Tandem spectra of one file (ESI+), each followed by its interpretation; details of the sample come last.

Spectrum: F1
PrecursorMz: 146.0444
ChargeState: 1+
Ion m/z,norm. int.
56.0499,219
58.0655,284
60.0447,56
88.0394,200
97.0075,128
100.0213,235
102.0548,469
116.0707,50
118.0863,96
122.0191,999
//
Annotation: Best ion formula, uncertain: C5H8NO4+. Much of the strong signal is not assigned to this ion. Elutes at 0.6 min.

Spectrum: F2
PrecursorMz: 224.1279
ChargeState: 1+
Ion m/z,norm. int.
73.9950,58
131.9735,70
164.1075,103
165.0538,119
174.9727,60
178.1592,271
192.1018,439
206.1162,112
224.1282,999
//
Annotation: Composition C12H18NO3+; not identified further. A better scan would help confirm this. (p = 0.96). Elutes at 2.4 min.
Fragment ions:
224.1282 C12H18NO3+ precursor
192.1018 C11H14NO2+
165.0538 C9H9O3+
164.1075 C10H14NO+

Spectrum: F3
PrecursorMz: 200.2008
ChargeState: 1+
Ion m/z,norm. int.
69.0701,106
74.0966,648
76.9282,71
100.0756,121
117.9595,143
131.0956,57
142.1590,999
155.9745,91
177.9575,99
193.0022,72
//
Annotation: C12H26NO+; most likely C12H25NO as [M+H]+. No structure assigned. (p = 0.84). Elutes at 4.0 min.
Structure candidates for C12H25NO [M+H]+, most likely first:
CCCCCCCNC(C)CC(C)=O (in silico) 12%
not listed 88%
Fragment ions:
142.1590 C9H20N+
100.0756 C5H10NO+
74.0966 C4H12N+
69.0701 C5H9+

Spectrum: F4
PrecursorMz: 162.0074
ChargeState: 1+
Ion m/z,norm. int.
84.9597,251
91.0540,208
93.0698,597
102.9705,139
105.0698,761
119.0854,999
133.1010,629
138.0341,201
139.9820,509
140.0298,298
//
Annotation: No confident match or formula. Elutes at 4.7 min.

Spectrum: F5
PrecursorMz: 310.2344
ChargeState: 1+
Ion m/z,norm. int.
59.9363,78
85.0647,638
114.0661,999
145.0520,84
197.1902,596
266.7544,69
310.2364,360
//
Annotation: By mass alone: 85.0647 C5H9O+. Elutes at 5.1 min.

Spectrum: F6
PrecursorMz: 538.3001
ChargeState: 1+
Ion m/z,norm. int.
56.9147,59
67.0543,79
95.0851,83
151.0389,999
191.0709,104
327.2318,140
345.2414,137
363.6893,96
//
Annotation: Best ion formula, uncertain: C28H44NO9+. (p = 0.68). Elutes at 6.4 min.
Fragment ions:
345.2414 C22H33O3+
327.2318 C22H31O2+
191.0709 C11H11O3+
151.0389 C8H7O3+
95.0851 C7H11+
67.0543 C5H7+

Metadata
Sample origin: Homo sapiens
Acquired on: Q Exactive
Extract: methanol-water (4:1)
Method: C18 positive mode Q Exactive
Time: Visit1
Material: blood plasma
Clinical group: sleep deprivation
Sampling clock time: 17:20
Title: ONR Primary - Human-Plasma
Tags: GNPS, metabolomics, sleep, humans
